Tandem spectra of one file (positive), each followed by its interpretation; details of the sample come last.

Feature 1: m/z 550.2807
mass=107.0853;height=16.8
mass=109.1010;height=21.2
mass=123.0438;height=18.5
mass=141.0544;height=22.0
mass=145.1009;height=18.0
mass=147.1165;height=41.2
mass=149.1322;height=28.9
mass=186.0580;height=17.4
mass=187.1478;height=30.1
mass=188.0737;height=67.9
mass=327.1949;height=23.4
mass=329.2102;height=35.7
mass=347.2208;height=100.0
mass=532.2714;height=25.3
Losses from the precursor: H2O to 532.2714. Small ions: 149.1322 C11H17+, 147.1165 C11H15+, 145.1009 C11H13+, 141.0544 C7H9O3+, 123.0438 C7H7O2+, 109.1010 C8H13+, 107.0853 C8H11+. Ranked ion formulas (unconfirmed): C29H44NO7S+, score 0.48. Observed at 274 s.

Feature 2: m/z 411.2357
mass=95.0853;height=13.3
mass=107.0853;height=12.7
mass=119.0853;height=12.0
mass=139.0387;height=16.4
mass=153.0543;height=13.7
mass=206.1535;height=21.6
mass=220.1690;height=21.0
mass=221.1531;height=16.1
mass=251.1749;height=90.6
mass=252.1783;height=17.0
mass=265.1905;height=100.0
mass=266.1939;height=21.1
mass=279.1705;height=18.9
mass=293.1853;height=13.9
The ion is C22H35O7+. This scan alone may not settle the call. Much of the strong signal is not assigned to this ion. Observed at 277 s.

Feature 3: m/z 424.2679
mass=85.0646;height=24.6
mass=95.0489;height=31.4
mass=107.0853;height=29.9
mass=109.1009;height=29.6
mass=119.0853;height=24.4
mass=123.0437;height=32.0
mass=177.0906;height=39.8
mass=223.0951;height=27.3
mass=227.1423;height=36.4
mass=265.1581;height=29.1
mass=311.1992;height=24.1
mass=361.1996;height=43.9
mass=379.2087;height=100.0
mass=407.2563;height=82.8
Best ion formula, uncertain: C23H38NO6+. Observed at 282 s.
Annotated peaks: 361.1996 = C21H29O5+; 311.1992 = C21H27O2+; 227.1423 = C16H19O+; 223.0951 = C12H15O4+; 177.0906 = C11H13O2+; 123.0437 = C7H7O2+; 119.0853 = C9H11+; 109.1009 = C8H13+; 107.0853 = C8H11+; 95.0489 = C6H7O+; 85.0646 = C5H9O+

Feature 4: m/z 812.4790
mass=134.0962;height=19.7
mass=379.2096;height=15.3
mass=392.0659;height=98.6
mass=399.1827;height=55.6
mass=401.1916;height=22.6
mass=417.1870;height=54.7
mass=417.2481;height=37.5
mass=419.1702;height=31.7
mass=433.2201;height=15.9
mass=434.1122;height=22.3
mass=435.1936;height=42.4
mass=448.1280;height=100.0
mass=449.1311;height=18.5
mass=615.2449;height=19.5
Best ion formula, uncertain: C43H66N5O10+. Class: Peptidomimetics. Observed at 283 s.
Annotated peaks: 435.1936 = C30H27O3+; 434.1122 = C26H16N3O4+; 433.2201 = C24H33O7+; 417.1870 = C18H29N2O9+; 401.1916 = C18H29N2O8+; 134.0962 = C9H12N+

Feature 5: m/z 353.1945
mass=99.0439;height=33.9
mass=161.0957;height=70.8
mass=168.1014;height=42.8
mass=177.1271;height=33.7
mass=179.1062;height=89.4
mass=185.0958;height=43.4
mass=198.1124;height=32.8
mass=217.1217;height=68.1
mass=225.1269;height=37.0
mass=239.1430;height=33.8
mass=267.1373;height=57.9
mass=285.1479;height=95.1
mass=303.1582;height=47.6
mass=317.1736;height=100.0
C19H29O6+; most likely C19H28O6 as [M+H]+. No structure assigned. Observed at 284 s.
Annotated peaks: 317.1736 = C19H25O4+; 303.1582 = C18H23O4+; 285.1479 = C18H21O3+; 267.1373 = C18H19O2+; 239.1430 = C17H19O+; 225.1269 = C16H17O+; 217.1217 = C14H17O2+; 185.0958 = C13H13O+; 179.1062 = C11H15O2+; 177.1271 = C12H17O+; 161.0957 = C11H13O+; 99.0439 = C5H7O2+

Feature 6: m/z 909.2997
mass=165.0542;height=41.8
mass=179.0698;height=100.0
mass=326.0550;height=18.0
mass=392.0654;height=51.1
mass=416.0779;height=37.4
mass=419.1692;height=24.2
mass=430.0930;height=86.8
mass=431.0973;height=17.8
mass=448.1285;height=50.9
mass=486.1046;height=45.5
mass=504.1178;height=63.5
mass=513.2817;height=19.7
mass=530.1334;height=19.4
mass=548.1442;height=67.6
Best ion formula, uncertain: C42H53O22+. Observed at 286 s.
Annotated peaks: 448.1285 = C29H20O5+•; 430.0930 = C14H22O15+•; 419.1692 = C22H27O8+; 416.0779 = C13H20O15+•; 179.0698 = C10H11O3+; 165.0542 = C9H9O3+

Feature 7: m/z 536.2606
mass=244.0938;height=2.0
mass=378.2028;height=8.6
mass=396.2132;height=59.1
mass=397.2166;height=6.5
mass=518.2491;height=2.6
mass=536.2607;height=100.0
C29H39NNaO7+; most likely C29H39NO7 as [M+Na]+. No structure assigned. Observed at 296 s.
Annotated peaks: 536.2607 = C29H39NNaO7+ precursor; 518.2491 = C29H37NNaO6+; 396.2132 = C22H31NNaO4+; 378.2028 = C22H29NNaO3+

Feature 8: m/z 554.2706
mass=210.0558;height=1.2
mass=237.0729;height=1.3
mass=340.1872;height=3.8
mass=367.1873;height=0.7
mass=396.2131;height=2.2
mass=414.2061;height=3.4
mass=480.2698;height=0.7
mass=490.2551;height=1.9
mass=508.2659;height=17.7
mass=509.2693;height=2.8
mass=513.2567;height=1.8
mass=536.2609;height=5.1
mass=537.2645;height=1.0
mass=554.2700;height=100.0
Best ion formula, uncertain: C29H41NNaO8+. Observed at 297 s.
Annotated peaks: 554.2700 = C29H41NNaO8+ precursor; 536.2609 = C29H39NNaO7+; 508.2659 = C28H39NNaO6+; 490.2551 = C28H37NNaO5+; 414.2061 = C27H28NO3+; 396.2131 = C22H31NNaO4+; 340.1872 = C19H27NNaO3+; 237.0729 = C10H14NaO5+

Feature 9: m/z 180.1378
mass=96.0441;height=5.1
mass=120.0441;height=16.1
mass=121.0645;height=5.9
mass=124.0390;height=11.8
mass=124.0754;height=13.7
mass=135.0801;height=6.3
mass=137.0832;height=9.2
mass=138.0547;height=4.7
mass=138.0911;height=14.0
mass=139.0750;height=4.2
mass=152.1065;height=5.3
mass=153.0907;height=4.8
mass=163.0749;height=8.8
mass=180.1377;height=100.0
The ion is C11H18NO+. Observed at 306 s.
Annotated peaks: 180.1377 = C11H18NO+ precursor; 152.1065 = C9H14NO+; 138.0911 = C8H12NO+; 137.0832 = C8H11NO+•; 135.0801 = C9H11O+; 124.0754 = C7H10NO+; 121.0645 = C8H9O+; 96.0441 = C5H6NO+

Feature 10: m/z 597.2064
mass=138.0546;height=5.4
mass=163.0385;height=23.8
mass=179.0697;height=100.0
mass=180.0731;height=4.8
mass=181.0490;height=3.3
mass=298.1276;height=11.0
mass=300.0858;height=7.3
Small ions: 138.0546 C7H8NO2+. Ranked ion formulas (unconfirmed): C30H33N2O11+, score 0.38. Observed at 306 s.

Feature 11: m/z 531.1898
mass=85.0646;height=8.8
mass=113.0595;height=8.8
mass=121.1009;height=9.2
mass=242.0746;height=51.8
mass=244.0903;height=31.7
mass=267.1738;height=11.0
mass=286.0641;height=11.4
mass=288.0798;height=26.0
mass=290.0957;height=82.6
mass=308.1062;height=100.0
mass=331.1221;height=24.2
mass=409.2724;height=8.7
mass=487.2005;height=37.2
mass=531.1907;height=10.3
Losses from the precursor: CO2 to 487.2005. Small ions: 113.0595 C6H9O2+, 85.0646 C5H9O+. Ranked ion formulas (unconfirmed): C25H31N4O7S+, score 0.09. Observed at 309 s.

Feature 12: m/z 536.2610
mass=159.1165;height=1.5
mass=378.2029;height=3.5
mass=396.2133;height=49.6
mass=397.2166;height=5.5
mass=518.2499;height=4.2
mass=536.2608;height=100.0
C29H39NNaO7+; most likely C29H39NO7 as [M+Na]+. No structure assigned. Observed at 321 s.
Annotated peaks: 536.2608 = C29H39NNaO7+ precursor; 518.2499 = C29H37NNaO6+; 396.2133 = C22H31NNaO4+; 378.2029 = C22H29NNaO3+

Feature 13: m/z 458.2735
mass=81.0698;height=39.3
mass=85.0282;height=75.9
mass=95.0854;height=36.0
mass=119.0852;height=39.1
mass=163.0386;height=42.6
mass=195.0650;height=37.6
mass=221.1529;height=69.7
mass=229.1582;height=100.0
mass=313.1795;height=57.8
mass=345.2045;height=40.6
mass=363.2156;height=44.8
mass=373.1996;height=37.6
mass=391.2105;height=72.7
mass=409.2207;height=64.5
Best ion formula, uncertain: C23H40NO8+. Observed at 327 s.
Annotated peaks: 409.2207 = C22H33O7+; 391.2105 = C22H31O6+; 373.1996 = C22H29O5+; 363.2156 = C21H31O5+; 345.2045 = C21H29O4+; 313.1795 = C20H25O3+; 229.1582 = C16H21O+; 221.1529 = C14H21O2+; 195.0650 = C10H11O4+; 163.0386 = C9H7O3+; 119.0852 = C9H11+; 95.0854 = C7H11+; 85.0282 = C4H5O2+; 81.0698 = C6H9+

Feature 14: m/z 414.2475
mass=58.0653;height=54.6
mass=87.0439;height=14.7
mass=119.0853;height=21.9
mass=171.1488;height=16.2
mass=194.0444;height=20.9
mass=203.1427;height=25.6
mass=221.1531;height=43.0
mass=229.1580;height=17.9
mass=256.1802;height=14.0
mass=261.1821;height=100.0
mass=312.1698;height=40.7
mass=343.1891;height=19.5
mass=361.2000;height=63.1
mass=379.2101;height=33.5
The ion is C21H36NO7+. Observed at 328 s.
Annotated peaks: 379.2101 = C21H31O6+; 361.2000 = C21H29O5+; 343.1891 = C21H27O4+; 221.1531 = C14H21O2+; 203.1427 = C14H19O+; 194.0444 = C9H8NO4+; 119.0853 = C9H11+; 87.0439 = C4H7O2+

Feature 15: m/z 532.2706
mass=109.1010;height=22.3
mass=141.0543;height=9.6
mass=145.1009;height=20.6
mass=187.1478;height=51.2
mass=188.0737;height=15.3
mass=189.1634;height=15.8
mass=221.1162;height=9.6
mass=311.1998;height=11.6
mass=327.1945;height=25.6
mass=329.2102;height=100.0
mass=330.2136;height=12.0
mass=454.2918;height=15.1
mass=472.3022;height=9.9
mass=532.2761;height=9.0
Small ions: 145.1009 C11H13+, 141.0543 C7H9O3+, 109.1010 C8H13+. Observed at 336 s.

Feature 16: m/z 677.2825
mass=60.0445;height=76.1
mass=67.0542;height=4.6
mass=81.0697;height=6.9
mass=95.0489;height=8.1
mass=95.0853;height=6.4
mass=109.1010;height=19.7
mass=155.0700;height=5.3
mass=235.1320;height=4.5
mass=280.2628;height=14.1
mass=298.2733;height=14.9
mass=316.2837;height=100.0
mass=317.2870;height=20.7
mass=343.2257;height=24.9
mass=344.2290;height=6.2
Small ions: 155.0700 C8H11O3+, 109.1010 C8H13+, 95.0853 C7H11+, 95.0489 C6H7O+, 81.0697 C6H9+, 60.0445 C2H6NO+. Observed at 338 s.

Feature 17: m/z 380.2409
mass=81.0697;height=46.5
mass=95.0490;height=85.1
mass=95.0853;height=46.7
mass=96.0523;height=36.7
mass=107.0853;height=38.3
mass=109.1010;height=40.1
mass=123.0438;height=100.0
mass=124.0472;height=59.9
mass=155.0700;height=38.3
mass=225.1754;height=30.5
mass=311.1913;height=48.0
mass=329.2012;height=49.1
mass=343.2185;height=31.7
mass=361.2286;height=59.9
Best ion formula, uncertain: C19H35NNaO5+. This scan alone may not settle the call. Observed at 341 s.

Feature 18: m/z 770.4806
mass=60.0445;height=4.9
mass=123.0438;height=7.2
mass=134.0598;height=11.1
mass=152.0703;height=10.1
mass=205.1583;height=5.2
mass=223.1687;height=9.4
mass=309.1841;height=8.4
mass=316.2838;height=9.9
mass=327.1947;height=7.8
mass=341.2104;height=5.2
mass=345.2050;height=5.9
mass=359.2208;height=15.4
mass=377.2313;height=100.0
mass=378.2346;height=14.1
Best ion formula, uncertain: C44H68NO10+. Another ion of the same compound would help confirm this. Observed at 341 s.
Annotated peaks: 377.2313 = C22H33O5+; 359.2208 = C22H31O4+; 345.2050 = C21H29O4+; 341.2104 = C22H29O3+; 327.1947 = C21H27O3+; 316.2838 = C18H38NO3+; 309.1841 = C21H25O2+; 223.1687 = C14H23O2+; 205.1583 = C14H21O+; 152.0703 = C8H10NO2+; 134.0598 = C8H8NO+; 123.0438 = C7H7O2+; 60.0445 = C2H6NO+

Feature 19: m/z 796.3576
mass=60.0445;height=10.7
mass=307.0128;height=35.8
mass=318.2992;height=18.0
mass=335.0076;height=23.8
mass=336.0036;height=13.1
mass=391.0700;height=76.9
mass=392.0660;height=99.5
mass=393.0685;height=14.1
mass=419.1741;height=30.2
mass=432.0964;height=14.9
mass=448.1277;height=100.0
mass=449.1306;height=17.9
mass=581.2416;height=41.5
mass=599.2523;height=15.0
Small ions: 60.0445 C2H6NO+. Observed at 351 s.

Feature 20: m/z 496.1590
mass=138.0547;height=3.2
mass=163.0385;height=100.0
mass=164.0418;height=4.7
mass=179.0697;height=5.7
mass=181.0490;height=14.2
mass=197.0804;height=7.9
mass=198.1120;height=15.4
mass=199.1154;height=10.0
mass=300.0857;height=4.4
Best ion formula, uncertain: C26H26NO9+. Another ion of the same compound would help confirm this. Observed at 353 s.
Annotated peaks: 300.0857 = C16H14NO5+; 198.1120 = C10H16NO3+; 197.0804 = C10H13O4+; 181.0490 = C9H9O4+; 179.0697 = C10H11O3+; 163.0385 = C9H7O3+

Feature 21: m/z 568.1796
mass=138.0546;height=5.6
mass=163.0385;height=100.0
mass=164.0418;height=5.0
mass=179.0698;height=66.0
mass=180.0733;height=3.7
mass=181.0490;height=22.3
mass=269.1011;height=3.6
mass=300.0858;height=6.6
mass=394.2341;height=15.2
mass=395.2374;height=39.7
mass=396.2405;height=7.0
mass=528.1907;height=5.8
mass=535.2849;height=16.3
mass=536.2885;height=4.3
Best ion formula, uncertain: C29H30NO11+. Observed at 365 s.
Annotated peaks: 300.0858 = C16H14NO5+; 181.0490 = C9H9O4+; 179.0698 = C10H11O3+; 163.0385 = C9H7O3+; 138.0546 = C7H8NO2+

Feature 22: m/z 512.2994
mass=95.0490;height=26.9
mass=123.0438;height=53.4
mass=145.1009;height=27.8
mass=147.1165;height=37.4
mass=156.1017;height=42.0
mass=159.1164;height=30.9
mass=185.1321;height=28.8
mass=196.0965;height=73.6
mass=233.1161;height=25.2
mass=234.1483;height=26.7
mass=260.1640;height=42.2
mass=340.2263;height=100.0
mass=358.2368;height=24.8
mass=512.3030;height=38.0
Best ion formula, uncertain: C30H42NO6+. Observed at 368 s.
Annotated peaks: 512.3030 = C30H42NO6+ precursor; 358.2368 = C22H32NO3+; 340.2263 = C22H30NO2+; 260.1640 = C16H22NO2+; 234.1483 = C14H20NO2+; 233.1161 = C14H17O3+; 196.0965 = C10H14NO3+; 185.1321 = C14H17+; 159.1164 = C12H15+; 156.1017 = C8H14NO2+; 147.1165 = C11H15+; 145.1009 = C11H13+; 123.0438 = C7H7O2+; 95.0490 = C6H7O+

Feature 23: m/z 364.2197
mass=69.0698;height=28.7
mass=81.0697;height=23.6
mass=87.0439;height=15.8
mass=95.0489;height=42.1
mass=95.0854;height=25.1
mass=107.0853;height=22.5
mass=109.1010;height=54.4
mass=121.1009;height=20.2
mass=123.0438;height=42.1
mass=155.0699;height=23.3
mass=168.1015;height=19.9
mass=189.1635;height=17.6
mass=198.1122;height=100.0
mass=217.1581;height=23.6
Small ions: 155.0699 C8H11O3+, 123.0438 C7H7O2+, 109.1010 C8H13+, 107.0853 C8H11+, 95.0854 C7H11+, 95.0489 C6H7O+, 87.0439 C4H7O2+, 81.0697 C6H9+, 69.0698 C5H9+. Observed at 369 s.

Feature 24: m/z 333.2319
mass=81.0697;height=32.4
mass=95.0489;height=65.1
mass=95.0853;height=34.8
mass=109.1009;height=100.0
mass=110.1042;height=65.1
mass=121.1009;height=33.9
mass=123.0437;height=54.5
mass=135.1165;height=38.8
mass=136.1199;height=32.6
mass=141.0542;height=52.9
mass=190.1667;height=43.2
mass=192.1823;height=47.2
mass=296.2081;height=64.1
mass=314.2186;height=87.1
Small ions: 135.1165 C10H15+, 123.0437 C7H7O2+, 109.1009 C8H13+, 95.0853 C7H11+, 95.0489 C6H7O+, 81.0697 C6H9+. Observed at 370 s.

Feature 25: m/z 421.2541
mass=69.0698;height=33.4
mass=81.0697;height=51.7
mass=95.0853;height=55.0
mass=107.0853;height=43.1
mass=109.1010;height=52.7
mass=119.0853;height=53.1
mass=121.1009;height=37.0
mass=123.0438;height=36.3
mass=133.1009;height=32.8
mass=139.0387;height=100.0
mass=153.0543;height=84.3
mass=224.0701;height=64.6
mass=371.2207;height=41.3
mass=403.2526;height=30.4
Small ions: 153.0543 C8H9O3+, 139.0387 C7H7O3+, 133.1009 C10H13+, 123.0438 C7H7O2+, 119.0853 C9H11+, 109.1010 C8H13+, 107.0853 C8H11+, 95.0853 C7H11+, 81.0697 C6H9+, 69.0698 C5H9+. Observed at 372 s.

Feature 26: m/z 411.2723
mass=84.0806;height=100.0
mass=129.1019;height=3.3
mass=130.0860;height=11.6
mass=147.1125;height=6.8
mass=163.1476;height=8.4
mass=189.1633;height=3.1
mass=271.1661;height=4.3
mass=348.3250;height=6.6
Small ions: 163.1476 C12H19+, 147.1125 C6H15N2O2+, 130.0860 C6H12NO2+, 84.0806 C5H10N+. Observed at 391 s.

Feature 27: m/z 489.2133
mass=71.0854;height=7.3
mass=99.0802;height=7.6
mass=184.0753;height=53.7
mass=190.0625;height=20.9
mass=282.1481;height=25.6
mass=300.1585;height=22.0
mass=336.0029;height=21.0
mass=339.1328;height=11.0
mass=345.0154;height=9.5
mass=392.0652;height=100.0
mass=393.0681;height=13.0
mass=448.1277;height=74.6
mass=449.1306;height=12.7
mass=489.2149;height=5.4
Small ions: 99.0802 C6H11O+, 71.0854 C5H11+. Observed at 403 s.

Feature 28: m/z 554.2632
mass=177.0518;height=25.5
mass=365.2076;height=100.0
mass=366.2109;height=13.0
Ranked ion formulas (unconfirmed): C29H42NNaO6P+, score 0.15. Observed at 421 s.

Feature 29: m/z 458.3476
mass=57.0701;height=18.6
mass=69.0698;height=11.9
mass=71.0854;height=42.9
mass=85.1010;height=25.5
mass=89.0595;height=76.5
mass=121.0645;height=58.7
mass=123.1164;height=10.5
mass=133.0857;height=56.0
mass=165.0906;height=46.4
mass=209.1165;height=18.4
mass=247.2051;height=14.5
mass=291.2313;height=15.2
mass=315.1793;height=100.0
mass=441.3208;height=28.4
[M+NH4]+ of C25H44O6; a weak lead is CCCCCCCCCc1ccc(OCCOCCOCCOCCOCCO)cc1 or something close to it. Observed at 428 s.
Ranked candidates for C25H44O6 [M+NH4]+: CCCCCCC(C)(C)c1ccc(OCCOCCOCCOCCOCCO)cc1 28%; CCCCCCCCCc1ccc(OCCOCCOCCOCCOCCO)cc1 14%; not listed 58%
Annotated peaks: 441.3208 = C25H45O6+; 315.1793 = C16H27O6+; 247.2051 = C17H27O+; 209.1165 = C12H17O3+; 165.0906 = C10H13O2+; 123.1164 = C9H15+; 121.0645 = C8H9O+; 85.1010 = C6H13+; 71.0854 = C5H11+; 69.0698 = C5H9+; 57.0701 = C4H9+

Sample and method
Organism: Alternaria
MS platform: Q Exactive
Time: 3 weeks
Material: fungal culture extract
Extract: ethyl acetate
Method: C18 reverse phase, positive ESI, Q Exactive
Dataset: Chemical and Genetic Fungal Diversity
